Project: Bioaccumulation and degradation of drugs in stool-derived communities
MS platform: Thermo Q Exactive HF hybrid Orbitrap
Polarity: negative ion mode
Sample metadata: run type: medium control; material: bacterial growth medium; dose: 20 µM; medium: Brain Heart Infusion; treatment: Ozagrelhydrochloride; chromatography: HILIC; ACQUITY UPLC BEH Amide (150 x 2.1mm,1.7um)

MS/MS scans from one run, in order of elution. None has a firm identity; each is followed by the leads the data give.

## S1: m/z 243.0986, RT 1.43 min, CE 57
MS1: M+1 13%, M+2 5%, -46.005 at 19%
High | 128.071 [C6H10NO2-], 199.108 [C9H15N2O3- (CO2 lost)]
Mid | 51.907, 115.862, 130.088 [C6H12NO2-], 134.062, 156.102 [C8H14NO2- (C2HNO3 lost)], 243.097 [precursor]
ID: Ion formula probably C10H15N2O5-. Likely class: Carboxylic acids and derivatives.

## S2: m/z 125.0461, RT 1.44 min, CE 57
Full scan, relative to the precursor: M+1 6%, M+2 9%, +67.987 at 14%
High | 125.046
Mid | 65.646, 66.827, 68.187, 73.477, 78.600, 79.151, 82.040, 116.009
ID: Composition C4H5N4O-; not identified further. A better scan would help confirm this. Some main peaks are unassigned, so the spectrum may be mixed.

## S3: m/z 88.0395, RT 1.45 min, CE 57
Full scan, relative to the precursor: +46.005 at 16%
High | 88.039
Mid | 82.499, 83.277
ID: Ion formula probably C3H6NO2-. Possibly formed in the source.

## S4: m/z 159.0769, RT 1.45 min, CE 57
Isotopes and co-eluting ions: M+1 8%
High | 116.071 [C5H10NO2- (HNCO lost)]
Low | 115.020
ID: [M-H]- of C6H12N2O3; best candidate, uncertain: N-carbamoyl-valine, CC(C)C(NC(N)=O)C(=O)O.
Possible structures for C6H12N2O3 [M-H]- (probability): N-carbamoyl-valine, CC(C)C(NC(N)=O)C(=O)O 0.61; none of these 0.39

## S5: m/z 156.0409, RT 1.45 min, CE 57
High | 96.008 [C4H2NO2- (CH4N2O lost)]
Mid | 59.024, 72.006, 89.066
ID: C5H6N3O3-; most likely C5H7N3O3 as [M-H]-. No structure assigned. The spectrum may be mixed.
Possible structures for C5H7N3O3 [M-H]- (probability): N#CCC(NC(N)=O)C(=O)O (in silico) 0.13; (3,5-dioxopyrrolidin-2-yl)urea, NC(=O)NC1NC(=O)CC1=O 0.06; 2-amino-3-(1,2,5-oxadiazol-3-yl)propanoic acid, NC(Cc1cnon1)C(=O)O 0.04; none of these 0.77

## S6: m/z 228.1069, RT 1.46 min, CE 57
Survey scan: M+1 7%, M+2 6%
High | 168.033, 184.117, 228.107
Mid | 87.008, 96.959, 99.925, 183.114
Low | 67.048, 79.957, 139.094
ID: Composition C10H15N2O4-; not identified further. What was isolated is the M+1 isotope of that ion.

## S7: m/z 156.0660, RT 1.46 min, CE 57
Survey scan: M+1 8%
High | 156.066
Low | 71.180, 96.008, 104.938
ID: C7H10NO3-; most likely C7H11NO3 as [M-H]-. No structure assigned.

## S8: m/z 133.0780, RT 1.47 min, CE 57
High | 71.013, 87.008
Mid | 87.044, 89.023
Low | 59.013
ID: Formula: undetermined. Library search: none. The spectrum may be mixed.

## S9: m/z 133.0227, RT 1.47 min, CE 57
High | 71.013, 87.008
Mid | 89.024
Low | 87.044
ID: Formula: undetermined. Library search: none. The spectrum may be mixed.

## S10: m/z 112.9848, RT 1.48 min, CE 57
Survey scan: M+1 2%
High | 68.995 [CF3- (CO2 lost)]
Low | 112.985 [precursor]
ID: Likely Trifluoroacetic acid, O=C(O)C(F)(F)F (C2HF3O2, [M-H]-). Likely class: Carboxylic acids and derivatives. A better scan would help confirm this.
Possible structures for C2HF3O2 [M-H]- (probability): Trifluoroacetic acid, O=C(O)C(F)(F)F 0.77; none of these 0.23

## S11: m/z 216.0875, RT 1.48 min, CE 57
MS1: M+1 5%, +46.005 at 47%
High | 99.925, 130.050 [C5H8NO3- (C4H6O2 lost)], 216.087 [precursor]
Mid | 88.039 [C3H6NO2-], 112.040 [C5H6NO2-], 115.920, 171.983
Low | 71.013 [C3H3O2-], 94.028 [C5H4NO-], 170.045 [C7H8NO4- (C2H6O lost)]
ID: Ion formula probably C9H14NO5-.

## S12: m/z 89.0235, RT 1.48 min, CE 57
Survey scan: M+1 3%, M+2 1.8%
High | 89.024 [precursor]
Low | 59.013 [C2H3O2- (CH2O lost)], 59.907, 71.013 [C3H3O2- (H2O lost)], 81.032
ID: [M-H]- of C3H6O3; a weak lead is Glyceraldehyde, O=CC(O)CO or something close to it.
Possible structures for C3H6O3 [M-H]- (probability): Glyceraldehyde, O=CC(O)CO 0.39; none of these 0.61

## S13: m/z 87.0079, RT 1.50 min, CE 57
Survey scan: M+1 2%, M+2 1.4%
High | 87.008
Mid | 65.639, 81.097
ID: Ion formula probably C3H3O3-. Possibly formed in the source.

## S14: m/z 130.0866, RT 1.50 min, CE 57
High | 88.040 [C3H6NO2- (C3H6 lost)], 130.087 [precursor]
Low | 52.518, 62.482, 91.872, 104.348
ID: C6H12NO2-; most likely C6H13NO2 as [M-H]-. No structure assigned. A better scan would help confirm this. The spectrum may be mixed.

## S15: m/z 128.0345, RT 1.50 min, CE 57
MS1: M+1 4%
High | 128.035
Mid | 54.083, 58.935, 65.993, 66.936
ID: Ion formula probably C5H6NO3-.

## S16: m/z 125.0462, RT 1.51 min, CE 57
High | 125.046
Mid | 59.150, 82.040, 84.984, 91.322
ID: Composition C4H5N4O-; not identified further. A better scan would help confirm this.

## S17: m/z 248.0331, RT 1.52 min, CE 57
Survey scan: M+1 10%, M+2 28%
High | 72.992 [C2HO3-], 152.034 [C7H6NO3- (C2H5ClO2 lost)], 212.056 [C9H10NO5- (HCl lost)]
Mid | 60.999, 70.986, 101.971, 108.045 [C6H6NO-], 126.055 [C6H8NO2-], 177.030 [C7H10ClO3- (C2HNO2 lost)]
ID: Ion formula probably C9H11ClNO5-. A better scan would help confirm this.

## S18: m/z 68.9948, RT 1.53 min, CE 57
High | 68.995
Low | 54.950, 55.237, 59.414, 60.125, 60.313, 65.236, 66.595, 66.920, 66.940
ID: Likely inorganic or metal-containing ion.

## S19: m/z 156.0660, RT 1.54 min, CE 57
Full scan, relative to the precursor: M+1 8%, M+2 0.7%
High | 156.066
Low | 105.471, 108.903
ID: Ion formula probably C7H10NO3-. This ion alone may not settle the call.

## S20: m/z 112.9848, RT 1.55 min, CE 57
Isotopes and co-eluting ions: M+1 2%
High | 68.995 [CF3- (CO2 lost)]
Low | 112.985 [precursor]
ID: Likely Trifluoroacetic acid, O=C(O)C(F)(F)F (C2HF3O2, [M-H]-). Likely class: Carboxylic acids and derivatives. A better scan would help confirm this.
Possible structures for C2HF3O2 [M-H]- (probability): Trifluoroacetic acid, O=C(O)C(F)(F)F 0.77; none of these 0.23

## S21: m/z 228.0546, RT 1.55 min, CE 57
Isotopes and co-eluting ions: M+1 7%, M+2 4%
High | 96.959 [HO4S-], 168.033 [C4H10NO4S- (C2H4O2 lost)]
Mid | 79.957, 184.043
Low | 64.056, 99.925, 122.060, 150.055, 156.048, 184.117
ID: C6H14NO6S-; most likely C4H11NO4S as [M+CH3COO]-. No structure assigned. Likely class: Organic sulfuric acids and derivatives.
Possible structures for C4H11NO4S [M+CH3COO]- (probability): [2-(dimethylamino)ethoxy]sulfonic acid, CN(C)CCOS(=O)(=O)O 0.10; (2-amino-2-methylpropyl) hydrogen sulfate, CC(C)(N)COS(=O)(=O)O 0.04; 2-(ethylamino)ethyl hydrogen sulfate, CCNCCOS(=O)(=O)O 0.03; none of these 0.83

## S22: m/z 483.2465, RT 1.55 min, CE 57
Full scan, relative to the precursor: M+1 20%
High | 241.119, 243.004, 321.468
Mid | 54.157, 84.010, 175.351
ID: Ion formula probably C22H35N4O8-. A better scan would help confirm this.

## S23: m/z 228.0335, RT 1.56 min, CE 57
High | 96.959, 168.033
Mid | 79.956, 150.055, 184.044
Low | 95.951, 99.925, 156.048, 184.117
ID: Composition C9H10NO4S-; not identified further. A better scan would help confirm this. The spectrum may be mixed.

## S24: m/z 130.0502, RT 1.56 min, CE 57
High | 88.039 [C3H6NO2- (C2H2O lost)]
Mid | 62.458, 68.301, 72.463, 97.547, 119.918
ID: C5H8NO3-; most likely C5H9NO3 as [M-H]-. No structure assigned. A better scan would help confirm this. The spectrum may be mixed.
Possible structures for C5H9NO3 [M-H]- (probability): N-acetylalanine, CC(=O)NC(C)C(=O)O 0.37; 2-(1-hydroxyethenylamino)propanoic acid, C=C(O)NC(C)C(=O)O 0.13; N-Acetyl-beta-alanine, CC(=O)NCCC(=O)O 0.09; none of these 0.41

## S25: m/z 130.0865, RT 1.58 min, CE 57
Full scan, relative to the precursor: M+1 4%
High | 88.039 [C3H6NO2- (C3H6 lost)], 130.087 [precursor]
Mid | 99.878
Low | 56.417, 103.221
ID: C6H12NO2-; most likely C6H13NO2 as [M-H]-. No structure assigned. A better scan would help confirm this.
Possible structures for C6H13NO2 [M-H]- (probability): Isoleucine, CCC(C)C(N)C(=O)O 0.27; none of these 0.73

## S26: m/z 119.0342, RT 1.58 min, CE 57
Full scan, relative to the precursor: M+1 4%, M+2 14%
High | 59.013 [C2H3O2- (C2H4O2 lost)]
Mid | 119.034 [precursor]
Low | 54.339, 55.822, 73.029 [C3H5O2- (CH2O2 lost)], 80.767, 80.827, 90.293
ID: Composition C4H7O4-; not identified further. A better scan would help confirm this.

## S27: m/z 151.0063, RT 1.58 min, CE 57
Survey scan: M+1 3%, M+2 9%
High | 80.964 [HO3S- (C4H6O lost)]
Low | 79.956, 151.006 [precursor]
ID: C4H7O4S-; most likely C4H8O4S as [M-H]-. No structure assigned.
Possible structures for C4H8O4S [M-H]- (probability): C=C(CO)CS(=O)(=O)O (in silico) 0.10; 3-oxobutane-1-sulfonic acid, CC(=O)CCS(=O)(=O)O 0.07; none of these 0.83

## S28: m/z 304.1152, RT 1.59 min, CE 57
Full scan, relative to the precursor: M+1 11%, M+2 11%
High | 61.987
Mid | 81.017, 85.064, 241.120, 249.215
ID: Ion formula probably C11H18N3O7-. A better scan would help confirm this.

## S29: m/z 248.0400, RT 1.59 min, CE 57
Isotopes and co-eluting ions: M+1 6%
High | 68.995 [CF3-], 112.985 [C2F3O2-]
Low | 72.992, 96.049, 126.056, 195.766
ID: [M+CF3COO]- of C5H5N5; best candidate, uncertain: Adenine, Nc1nc[nH]c2ncnc1-2. This ion alone may not settle the call.

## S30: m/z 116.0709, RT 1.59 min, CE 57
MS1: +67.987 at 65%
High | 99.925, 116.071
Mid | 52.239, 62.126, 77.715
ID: Composition C5H10NO2-; not identified further. A better scan would help confirm this.

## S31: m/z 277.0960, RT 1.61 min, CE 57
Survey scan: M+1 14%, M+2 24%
High | 79.956, 197.128 [C10H17N2O2- (CHClO2 lost)], 241.119 [C11H17N2O4- (HCl lost)]
Mid | 80.964, 124.981
ID: C11H18ClN2O4-; most likely C11H18N2O4 as [M+Cl]-. No structure assigned. Likely class: Carboxylic acids and derivatives. This ion alone may not settle the call.

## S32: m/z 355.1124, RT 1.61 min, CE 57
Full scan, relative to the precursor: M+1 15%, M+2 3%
High | 68.995 [CF3-], 112.985 [C2F3O2-]
Low | 54.610, 112.211, 160.373, 198.094 [C7H14F2NO3-], 204.663, 278.679
ID: C13H18F3N2O6-; most likely C11H18N2O4 as [M+CF3COO]-. No structure assigned. Likely class: Carboxylic acids and derivatives. This ion alone may not settle the call.

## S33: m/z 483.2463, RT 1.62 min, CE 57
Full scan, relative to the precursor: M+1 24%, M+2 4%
High | 197.129 [C10H17N2O2-], 241.120
Low | 76.920, 82.029 [C4H4NO-]
ID: Ion formula probably C22H35N4O8-.

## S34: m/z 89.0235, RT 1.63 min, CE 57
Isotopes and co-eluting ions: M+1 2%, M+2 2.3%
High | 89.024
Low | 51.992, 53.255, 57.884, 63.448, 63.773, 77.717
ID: Ion formula probably C3H5O3-. Possibly formed in the source.
